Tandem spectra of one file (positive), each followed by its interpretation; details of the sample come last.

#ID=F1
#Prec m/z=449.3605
- 449.3592	100 (C26H50NaO4+ (precursor))
- 149.0217	63
- 447.3626	19
- 224.1525	7
- 150.0245	6
- 226.0452	5
- 281.2189	5
- 337.2509	4
- 399.4786	4
- 148.9845	4
- 95.0815	4
- 163.1672	4
- 263.1968	4 (C15H28NaO2+)
- 149.1302	4
- 282.2246	4
- 121.0337	4
- 391.1947	4
- 137.0103	4
- 217.1668	4
- 287.2772	4
- 119.0904	3
- 276.1846	3
Result: C26H50NaO4+; most likely C26H50O4 as [M+Na]+. No structure assigned. Another ion of the same compound would help confirm this. It comes off at 551 s.

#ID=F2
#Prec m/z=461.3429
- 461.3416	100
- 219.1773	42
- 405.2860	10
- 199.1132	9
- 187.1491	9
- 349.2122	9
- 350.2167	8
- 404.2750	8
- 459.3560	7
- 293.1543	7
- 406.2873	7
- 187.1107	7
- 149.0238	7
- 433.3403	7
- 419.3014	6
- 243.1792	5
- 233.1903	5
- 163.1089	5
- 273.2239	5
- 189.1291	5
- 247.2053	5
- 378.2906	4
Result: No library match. Tentative formulas, best first: C29H49O2S+ 0.13. It comes off at 555 s.

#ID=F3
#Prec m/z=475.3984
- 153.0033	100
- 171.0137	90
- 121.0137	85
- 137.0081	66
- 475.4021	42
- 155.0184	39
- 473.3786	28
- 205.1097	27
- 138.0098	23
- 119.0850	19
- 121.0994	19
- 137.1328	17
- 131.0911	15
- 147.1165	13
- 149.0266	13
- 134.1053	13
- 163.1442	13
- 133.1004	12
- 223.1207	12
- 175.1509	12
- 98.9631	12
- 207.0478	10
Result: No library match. No formula scored well. Small ions: 147.1165 C11H15+, 137.1328 C10H17+. It comes off at 569 s.

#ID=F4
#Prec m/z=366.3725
- 284.2948	100 (C18H38NO+)
- 366.3693	17
- 285.2974	14
- 199.9674	4
- 286.2998	4
- 364.3656	4
- 364.3048	3
- 364.3444	3
- 102.0924	3
- 119.0894	3
- 165.9717	2
- 265.1322	2
- 303.2084	2
- 153.1234	2
- 185.0804	2
- 189.1118	2
- 312.3185	2
- 110.0971	2
Result: Best ion formula, uncertain: C24H48NO+. This scan alone may not settle the call. It comes off at 578 s.

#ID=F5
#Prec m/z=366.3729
- 284.2952	100 (C18H38NO+)
- 366.3735	23 (C24H48NO+ (precursor))
- 285.3002	15
- 199.9682	6
- 142.1293	3
- 116.1098	3
- 138.1325	3
- 287.3293	3
- 128.1206	3
- 186.1844	3
- 364.2937	3
- 125.0904	3
- 251.0765	3
- 166.9809	3
- 170.0015	2
- 286.2952	2
- 247.2450	2
- 266.2777	2
- 325.3181	2
- 119.0752	2
- 105.0698	2
- 135.1120	2
Result: Best ion formula, uncertain: C24H48NO+. This scan alone may not settle the call. It comes off at 580 s.

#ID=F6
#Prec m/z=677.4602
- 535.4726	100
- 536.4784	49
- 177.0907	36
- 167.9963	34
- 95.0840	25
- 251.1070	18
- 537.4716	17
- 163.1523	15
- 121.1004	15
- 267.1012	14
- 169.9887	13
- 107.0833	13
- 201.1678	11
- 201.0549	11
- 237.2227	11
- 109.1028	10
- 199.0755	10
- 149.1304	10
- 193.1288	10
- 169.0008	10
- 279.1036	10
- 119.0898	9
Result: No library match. No formula scored well. It comes off at 580 s.

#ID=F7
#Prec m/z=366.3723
- 284.2950	100 (C18H38NO+)
- 285.2992	10
- 366.3742	9 (C24H48NO+ (precursor))
- 95.0845	3
- 199.9597	2
- 165.9721	2
- 364.3623	2
Result: Best ion formula, uncertain: C24H48NO+. This scan alone may not settle the call. It comes off at 581 s.

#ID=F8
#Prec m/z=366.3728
- 284.2967	100 (C18H38NO+)
- 285.2987	19
- 366.3752	16 (C24H48NO+ (precursor))
- 364.3622	5
- 364.3146	4
- 199.9681	3
- 144.1510	3
- 142.1663	3
- 144.1384	3
- 180.1741	2
- 288.3102	2
- 200.9721	2
- 166.9914	2
- 121.1036	2
- 286.3086	2
Result: Best ion formula, uncertain: C24H48NO+. This scan alone may not settle the call. It comes off at 581 s.

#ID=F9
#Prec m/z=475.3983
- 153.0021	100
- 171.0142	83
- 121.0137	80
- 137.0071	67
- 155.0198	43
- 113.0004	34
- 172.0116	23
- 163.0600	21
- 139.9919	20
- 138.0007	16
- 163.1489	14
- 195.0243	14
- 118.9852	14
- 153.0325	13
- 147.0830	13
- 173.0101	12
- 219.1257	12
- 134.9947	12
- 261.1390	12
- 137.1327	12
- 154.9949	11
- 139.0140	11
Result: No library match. No formula scored well. Small ions: 163.1489 C12H19+, 137.1327 C10H17+. It comes off at 587 s.

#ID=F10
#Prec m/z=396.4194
- 396.4214	100 (C26H54NO+ (precursor))
- 326.3419	26 (C21H44NO+)
- 130.1584	11 (C8H20N+)
- 327.3469	8
- 129.1433	8
- 284.2917	6
- 338.2962	5
- 256.2705	5
- 279.2769	4
- 340.3548	4 (C22H46NO+)
- 238.2519	4 (C16H32N+)
- 327.2925	4
- 326.2861	3
- 350.3422	3
- 312.3253	3 (C20H42NO+)
- 124.1048	2
Result: C26H54NO+; most likely C26H53NO as [M+H]+. No structure assigned. It comes off at 587 s.
Candidates for C26H53NO [M+H]+, with the chance of each: N-octyloctadecanamide, CCCCCCCCCCCCCCCCCC(=O)NCCCCCCCC (0.17); amylamine-C21:0, CCCCCCCCCCCCCCCCCCCCC(=O)NCCCCC (0.09); none of these (0.74)

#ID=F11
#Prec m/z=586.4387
- 474.3151	100 (C28H45NO3P+)
- 418.2517	57 (C24H37NO3P+)
- 475.3156	26
- 530.3754	24 (C32H53NO3P+)
- 362.1913	21
- 419.2592	14
- 531.3777	8
- 363.1880	7
- 558.0167	7
- 282.1605	6
- 586.4349	5 (C36H61NO3P+ (precursor))
- 306.1237	5 (C16H21NO3P+)
- 476.3204	4
- 455.9898	3
- 286.1617	3
- 124.0848	3
- 282.2823	3
- 331.9584	2
- 530.3318	2
- 110.1198	2
Result: C36H61NO3P+; most likely C36H60NO3P as [M+H]+. No structure assigned. Class: Benzene and substituted derivatives. It comes off at 587 s.
Candidates for C36H60NO3P [M+H]+, with the chance of each: CCCCN(CCCC)P(=O)(Oc1ccc(C(C)(C)C)cc1C(C)(C)C)Oc1ccc(C(C)(C)C)cc1C(C)(C)C (in silico) (0.11); CC(C)(C)c1cc(C(C)(C)C)c(OP(N)(=O)Oc2c(C(C)(C)C)cc(C(C)(C)C)cc2C(C)(C)C)c(C(C)(C)C)c1 (in silico) (0.03); none of these (0.86)

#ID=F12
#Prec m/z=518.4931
- 312.3270	100 (C20H42NO+)
- 448.4547	77 (C30H58NO+)
- 449.4589	30
- 313.3279	21
- 133.1007	16 (C10H13+)
- 182.1898	12 (C12H24N+)
- 252.2475	9
- 139.1131	8
- 95.0900	7
- 171.1072	7
- 149.0111	6
- 391.3094	6
- 207.1740	6 (C14H23O+)
- 137.1324	6 (C10H17+)
- 189.1653	6
- 295.3150	6
- 514.7643	6
- 121.1021	6 (C9H13+)
- 158.1600	5
- 344.9766	5
- 150.1413	5
- 153.0013	5
Result: C34H64NO2+; most likely C34H65NO3 as [M+H-H2O]+. No structure assigned. This scan alone may not settle the call. It comes off at 587 s.

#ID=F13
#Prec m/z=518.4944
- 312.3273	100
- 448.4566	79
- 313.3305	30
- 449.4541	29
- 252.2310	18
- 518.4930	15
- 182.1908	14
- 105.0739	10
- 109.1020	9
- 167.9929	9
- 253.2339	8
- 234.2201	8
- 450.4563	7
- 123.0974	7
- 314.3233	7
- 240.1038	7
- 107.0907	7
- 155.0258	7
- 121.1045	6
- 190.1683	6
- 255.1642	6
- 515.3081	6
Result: Best ion formula, uncertain: C34H64NO2+. This scan alone may not settle the call. It comes off at 588 s.

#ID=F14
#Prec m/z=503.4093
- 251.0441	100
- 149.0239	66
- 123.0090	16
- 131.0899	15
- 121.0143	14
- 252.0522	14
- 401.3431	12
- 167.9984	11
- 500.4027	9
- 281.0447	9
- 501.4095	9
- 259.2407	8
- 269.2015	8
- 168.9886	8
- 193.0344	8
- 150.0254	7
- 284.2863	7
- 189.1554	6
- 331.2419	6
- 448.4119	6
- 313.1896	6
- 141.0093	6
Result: Best ion formula, uncertain: C32H55O4+. Much of the strong signal is not assigned to this ion. It comes off at 590 s.

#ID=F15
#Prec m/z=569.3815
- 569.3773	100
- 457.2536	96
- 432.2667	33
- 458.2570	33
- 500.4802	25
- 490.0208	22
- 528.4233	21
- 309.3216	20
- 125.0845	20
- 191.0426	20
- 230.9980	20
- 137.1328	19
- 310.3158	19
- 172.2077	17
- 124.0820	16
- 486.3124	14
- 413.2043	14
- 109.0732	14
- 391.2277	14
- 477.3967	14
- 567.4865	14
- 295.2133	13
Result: Composition C33H54NaO6+; not identified further. Another ion of the same compound would help confirm this. Much of the strong signal is not assigned to this ion. It comes off at 592 s.

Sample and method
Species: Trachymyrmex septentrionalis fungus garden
Mass spectrometer: maXis
Extract: dichloromethane-methanol 2:1
Method: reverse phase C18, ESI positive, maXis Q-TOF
Material: fungus garden
Latitude and longitude as deposited: 33.01 N, 81.90 W
Title: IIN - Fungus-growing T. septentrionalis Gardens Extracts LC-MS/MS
Tags: Trachymyrmex septentrionalis, Fungus-growing ants
Repository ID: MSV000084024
